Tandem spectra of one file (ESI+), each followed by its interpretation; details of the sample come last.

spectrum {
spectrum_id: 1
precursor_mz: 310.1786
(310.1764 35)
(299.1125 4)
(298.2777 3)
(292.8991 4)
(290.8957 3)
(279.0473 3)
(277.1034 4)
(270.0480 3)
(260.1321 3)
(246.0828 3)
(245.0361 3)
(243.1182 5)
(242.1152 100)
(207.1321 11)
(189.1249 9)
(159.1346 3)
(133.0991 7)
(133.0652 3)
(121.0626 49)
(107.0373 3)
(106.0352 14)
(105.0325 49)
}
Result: Best ion formula, uncertain: C20H24NO2+. A better scan would help confirm this. Confidence 0.79. Retention time: 6.6 min.
Peaks:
  105.0325 C7H5O+
  133.0991 C10H13+ (loss of C10H11NO2)
  189.1249 C13H17O+ (loss of C7H7NO)
  242.1152 C15H16NO2+ (loss of C5H8)
  310.1764 C20H24NO2+ (precursor)

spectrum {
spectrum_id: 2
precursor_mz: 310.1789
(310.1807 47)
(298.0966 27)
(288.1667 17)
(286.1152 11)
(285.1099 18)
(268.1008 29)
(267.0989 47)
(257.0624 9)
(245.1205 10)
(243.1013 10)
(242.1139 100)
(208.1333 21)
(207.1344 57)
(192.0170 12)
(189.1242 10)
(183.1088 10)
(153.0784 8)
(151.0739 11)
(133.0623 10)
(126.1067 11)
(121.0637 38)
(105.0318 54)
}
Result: Best ion formula, uncertain: C20H24NO2+. A better scan would help confirm this. Much of the strong signal is not assigned to this ion. Retention time: 6.6 min.

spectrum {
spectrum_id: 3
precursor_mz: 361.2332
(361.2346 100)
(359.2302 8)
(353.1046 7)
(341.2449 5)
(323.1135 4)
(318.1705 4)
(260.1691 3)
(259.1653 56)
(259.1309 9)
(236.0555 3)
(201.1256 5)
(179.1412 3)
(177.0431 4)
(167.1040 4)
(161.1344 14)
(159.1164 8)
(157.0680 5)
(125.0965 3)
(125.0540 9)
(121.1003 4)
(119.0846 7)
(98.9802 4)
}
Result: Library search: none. No confident formula. By mass alone: 121.1003 C9H13+, 119.0846 C9H11+. Retention time: 6.6 min.

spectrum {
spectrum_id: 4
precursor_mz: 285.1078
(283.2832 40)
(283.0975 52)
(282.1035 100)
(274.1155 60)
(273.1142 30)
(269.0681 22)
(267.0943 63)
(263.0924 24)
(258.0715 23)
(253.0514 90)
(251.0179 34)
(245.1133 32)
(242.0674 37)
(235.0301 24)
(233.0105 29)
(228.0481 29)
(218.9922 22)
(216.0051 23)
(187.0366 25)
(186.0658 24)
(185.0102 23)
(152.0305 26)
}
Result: Best ion formula, uncertain: C15H18NaO4+. A better scan would help confirm this. Much of the strong signal is not assigned to this ion. Retention time: 6.7 min.

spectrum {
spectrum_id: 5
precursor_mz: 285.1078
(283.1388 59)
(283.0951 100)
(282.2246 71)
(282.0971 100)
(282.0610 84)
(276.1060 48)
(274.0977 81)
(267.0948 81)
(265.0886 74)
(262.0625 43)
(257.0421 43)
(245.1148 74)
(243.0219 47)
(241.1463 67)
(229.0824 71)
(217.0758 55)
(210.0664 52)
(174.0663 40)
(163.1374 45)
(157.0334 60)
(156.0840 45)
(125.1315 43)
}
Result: Best ion formula, uncertain: C15H18NaO4+. A better scan would help confirm this. Much of the strong signal is not assigned to this ion. Retention time: 6.7 min.

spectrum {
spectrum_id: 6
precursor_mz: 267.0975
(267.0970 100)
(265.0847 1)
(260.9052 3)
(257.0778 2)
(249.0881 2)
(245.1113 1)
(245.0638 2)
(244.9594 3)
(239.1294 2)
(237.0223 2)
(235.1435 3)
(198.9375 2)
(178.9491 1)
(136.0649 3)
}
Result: Ion formula C15H16NaO3+; adduct and structure open. Another ion of the same compound would help confirm this. Retention time: 6.7 min.

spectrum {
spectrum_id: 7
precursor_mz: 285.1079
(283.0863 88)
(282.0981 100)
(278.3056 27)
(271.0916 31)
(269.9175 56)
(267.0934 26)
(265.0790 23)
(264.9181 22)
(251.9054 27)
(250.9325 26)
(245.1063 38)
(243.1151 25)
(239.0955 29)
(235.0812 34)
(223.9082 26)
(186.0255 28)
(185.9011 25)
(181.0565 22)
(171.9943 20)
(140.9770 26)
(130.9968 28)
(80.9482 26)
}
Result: Best ion formula, uncertain: C15H18NaO4+. A better scan would help confirm this. Much of the strong signal is not assigned to this ion. Retention time: 6.7 min.

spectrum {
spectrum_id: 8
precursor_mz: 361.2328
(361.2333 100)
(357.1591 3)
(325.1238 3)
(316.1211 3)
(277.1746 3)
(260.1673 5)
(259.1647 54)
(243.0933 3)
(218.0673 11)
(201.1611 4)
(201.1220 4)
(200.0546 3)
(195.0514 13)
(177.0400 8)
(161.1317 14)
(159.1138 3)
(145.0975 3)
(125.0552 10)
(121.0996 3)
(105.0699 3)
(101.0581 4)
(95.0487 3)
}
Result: Ion C20H34NaO4+, likely [M+Na]+ of C20H34O4; structure open. Confidence 0.88. Retention time: 6.7 min.
Peaks:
  95.0487 C6H7O+
  101.0581 C5H9O2+
  105.0699 C8H9+
  121.0996 C9H13+
  161.1317 C12H17+
  201.1611 C15H21+ (loss of C5H13NaO4)
  259.1647 C15H24NaO2+ (loss of C5H10O2)
  277.1746 C15H26NaO3+ (loss of C5H8O)
  361.2333 C20H34NaO4+ (precursor)

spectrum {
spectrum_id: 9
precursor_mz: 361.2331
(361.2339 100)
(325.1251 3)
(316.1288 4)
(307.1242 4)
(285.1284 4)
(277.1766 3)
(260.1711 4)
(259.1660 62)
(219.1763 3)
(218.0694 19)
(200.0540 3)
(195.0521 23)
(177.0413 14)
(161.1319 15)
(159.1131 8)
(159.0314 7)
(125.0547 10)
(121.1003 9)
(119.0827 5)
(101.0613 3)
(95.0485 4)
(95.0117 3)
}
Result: Ion C20H34NaO4+, likely [M+Na]+ of C20H34O4; structure open. Confidence 0.88. Retention time: 6.7 min.
Peaks:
  95.0117 C5H3O2+
  95.0485 C6H7O+
  121.1003 C9H13+
  161.1319 C12H17+
  259.1660 C17H23O2+ (loss of C3H11NaO2)
  277.1766 C17H25O3+ (loss of C3H9NaO)
  361.2339 C20H34NaO4+ (precursor)

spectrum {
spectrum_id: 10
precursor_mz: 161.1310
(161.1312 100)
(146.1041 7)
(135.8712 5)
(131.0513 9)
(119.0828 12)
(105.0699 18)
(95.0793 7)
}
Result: Ion formula C12H17+; adduct and structure open. A better scan would help confirm this. Retention time: 6.7 min.

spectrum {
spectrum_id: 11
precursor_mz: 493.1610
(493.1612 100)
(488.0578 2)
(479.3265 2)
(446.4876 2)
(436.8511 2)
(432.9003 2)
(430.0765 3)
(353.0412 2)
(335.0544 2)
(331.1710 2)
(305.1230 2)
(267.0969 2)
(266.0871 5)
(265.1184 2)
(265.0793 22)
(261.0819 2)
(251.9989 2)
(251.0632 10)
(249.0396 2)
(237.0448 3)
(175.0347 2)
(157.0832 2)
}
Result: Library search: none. No confident formula. Retention time: 6.7 min.

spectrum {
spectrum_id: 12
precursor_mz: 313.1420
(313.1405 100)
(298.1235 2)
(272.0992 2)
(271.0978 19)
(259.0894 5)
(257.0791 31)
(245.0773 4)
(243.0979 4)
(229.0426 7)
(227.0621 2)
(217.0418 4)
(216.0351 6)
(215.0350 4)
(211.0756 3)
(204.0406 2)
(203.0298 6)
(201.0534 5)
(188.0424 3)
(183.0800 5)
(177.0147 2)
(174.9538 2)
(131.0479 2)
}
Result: Ion C19H21O4+, likely [M+H]+ of C19H20O4; structure open. Retention time: 6.7 min.

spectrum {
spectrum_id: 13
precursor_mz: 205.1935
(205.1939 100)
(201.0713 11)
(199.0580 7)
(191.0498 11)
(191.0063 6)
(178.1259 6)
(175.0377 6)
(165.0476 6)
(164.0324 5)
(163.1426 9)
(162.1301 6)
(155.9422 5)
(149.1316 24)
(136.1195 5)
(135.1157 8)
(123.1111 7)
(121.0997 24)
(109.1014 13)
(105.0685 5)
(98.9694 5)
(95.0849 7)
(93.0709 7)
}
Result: Ion formula C15H25+; adduct and structure open. Retention time: 6.9 min.

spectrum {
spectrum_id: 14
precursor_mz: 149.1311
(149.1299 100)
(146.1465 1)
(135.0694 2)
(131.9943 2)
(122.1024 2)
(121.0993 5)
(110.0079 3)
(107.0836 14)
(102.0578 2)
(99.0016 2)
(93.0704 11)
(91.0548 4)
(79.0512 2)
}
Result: Ion formula C11H17+; adduct and structure open. A better scan would help confirm this. Retention time: 6.9 min.

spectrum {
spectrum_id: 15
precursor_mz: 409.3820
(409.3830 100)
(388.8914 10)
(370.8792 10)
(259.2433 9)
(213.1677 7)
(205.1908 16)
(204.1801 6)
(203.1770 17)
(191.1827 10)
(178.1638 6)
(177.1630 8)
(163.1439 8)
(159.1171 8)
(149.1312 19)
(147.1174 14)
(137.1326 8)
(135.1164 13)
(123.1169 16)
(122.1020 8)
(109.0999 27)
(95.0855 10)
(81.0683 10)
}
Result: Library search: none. No confident formula. By mass alone: 149.1312 C11H17+, 109.0999 C8H13+. Retention time: 7.0 min.

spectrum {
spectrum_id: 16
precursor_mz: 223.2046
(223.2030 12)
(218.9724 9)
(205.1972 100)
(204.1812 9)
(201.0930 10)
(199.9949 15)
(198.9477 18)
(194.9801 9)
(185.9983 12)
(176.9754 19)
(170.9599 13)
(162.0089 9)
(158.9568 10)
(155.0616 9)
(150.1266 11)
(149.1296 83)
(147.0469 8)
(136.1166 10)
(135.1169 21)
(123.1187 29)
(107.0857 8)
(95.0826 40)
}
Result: Ion C15H27O+, likely [M+H]+ of C15H26O; structure open. Much of the strong signal is not assigned to this ion. Retention time: 7.0 min.

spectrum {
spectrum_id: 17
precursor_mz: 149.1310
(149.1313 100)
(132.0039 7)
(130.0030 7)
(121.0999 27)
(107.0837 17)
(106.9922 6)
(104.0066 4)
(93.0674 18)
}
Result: Ion formula C11H17+; adduct and structure open. A better scan would help confirm this. Confidence 0.91. Retention time: 7.0 min.
Peaks:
  107.0837 C8H11+ (loss of C3H6)
  121.0999 C9H13+ (loss of C2H4)
  149.1313 C11H17+ (precursor)

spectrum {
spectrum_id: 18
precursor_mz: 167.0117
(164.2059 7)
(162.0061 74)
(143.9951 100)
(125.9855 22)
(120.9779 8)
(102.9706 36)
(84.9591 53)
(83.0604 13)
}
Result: Probably not a sample metabolite as such: calcium adduct ion, CaC5H7N2O2+. Confidence 0.86. Retention time: 7.1 min.

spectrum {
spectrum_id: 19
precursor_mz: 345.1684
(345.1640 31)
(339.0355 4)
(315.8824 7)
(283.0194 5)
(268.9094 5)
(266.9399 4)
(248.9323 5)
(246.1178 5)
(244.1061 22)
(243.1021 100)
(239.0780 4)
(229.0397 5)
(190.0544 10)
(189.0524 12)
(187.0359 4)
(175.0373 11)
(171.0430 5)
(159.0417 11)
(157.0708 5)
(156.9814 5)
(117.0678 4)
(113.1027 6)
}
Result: Best ion formula, uncertain: C20H25O5+. Retention time: 7.2 min.

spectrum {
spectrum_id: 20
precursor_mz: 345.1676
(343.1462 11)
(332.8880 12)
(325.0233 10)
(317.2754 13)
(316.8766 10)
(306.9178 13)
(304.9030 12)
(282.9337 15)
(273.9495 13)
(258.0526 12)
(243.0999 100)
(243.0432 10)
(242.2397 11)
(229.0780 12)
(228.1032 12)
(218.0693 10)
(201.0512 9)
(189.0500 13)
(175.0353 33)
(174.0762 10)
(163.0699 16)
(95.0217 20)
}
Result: Ion formula C20H25O5+; adduct and structure open. Much of the strong signal is not assigned to this ion. Retention time: 7.2 min.

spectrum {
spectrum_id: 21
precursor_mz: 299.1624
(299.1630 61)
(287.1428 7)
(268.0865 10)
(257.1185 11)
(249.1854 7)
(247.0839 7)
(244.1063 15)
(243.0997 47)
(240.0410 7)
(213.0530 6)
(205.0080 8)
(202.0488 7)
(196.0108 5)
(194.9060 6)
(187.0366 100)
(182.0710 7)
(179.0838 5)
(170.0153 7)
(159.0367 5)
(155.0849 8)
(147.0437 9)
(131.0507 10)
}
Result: Ion C19H23O3+, likely [M+H]+ of C19H22O3; structure open. Confidence 0.88. Retention time: 7.3 min.
Chance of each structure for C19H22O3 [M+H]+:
  7-hydroxy-6,8-bis(3-methylbut-2-enyl)chromen-2-one, CC(C)=CCc1cc2ccc(=O)oc2c(CC=C(C)C)c1O (0.18)
  Balsamiferone, CC(C)=CCc1cc2cc(CC=C(C)C)c(=O)oc2cc1O (0.07)
  CC(C)=CCc1cc(CC=C(C)C)c2occc(=O)c2c1O (in silico) (0.03)
  something else (0.72)
Peaks:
  147.0437 C9H7O2+ (loss of C10H16O)
  155.0849 C12H11+ (loss of C7H12O3)
  179.0838 C14H11+ (loss of C5H12O3)
  187.0366 C11H7O3+ (loss of C8H16)
  213.0530 C13H9O3+ (loss of C6H14)
  243.0997 C15H15O3+ (loss of C4H8)
  244.1063 C15H16O3+•
  299.1630 C19H23O3+ (precursor)

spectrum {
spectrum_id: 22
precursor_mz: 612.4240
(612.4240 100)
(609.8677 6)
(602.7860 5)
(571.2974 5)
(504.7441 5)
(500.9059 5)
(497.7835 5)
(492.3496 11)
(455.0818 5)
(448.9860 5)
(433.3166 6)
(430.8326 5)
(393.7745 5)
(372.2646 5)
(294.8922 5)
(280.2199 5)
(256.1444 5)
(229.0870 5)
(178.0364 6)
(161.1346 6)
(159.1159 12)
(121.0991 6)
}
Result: Best ion formula, uncertain: C37H58NO6+. A better scan would help confirm this. Retention time: 7.3 min.

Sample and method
Source: Citrus sinensis
MS platform: maXis 4G
Preparation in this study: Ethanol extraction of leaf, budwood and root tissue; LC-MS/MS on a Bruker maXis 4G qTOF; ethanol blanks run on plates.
Extract: ethanol
Material: Budwood
Disease rating: 3
Genotype: rootstock Sour Orange
Strain: Parson Brown scion
Setting: orchard grove
Health: Sick
Dataset: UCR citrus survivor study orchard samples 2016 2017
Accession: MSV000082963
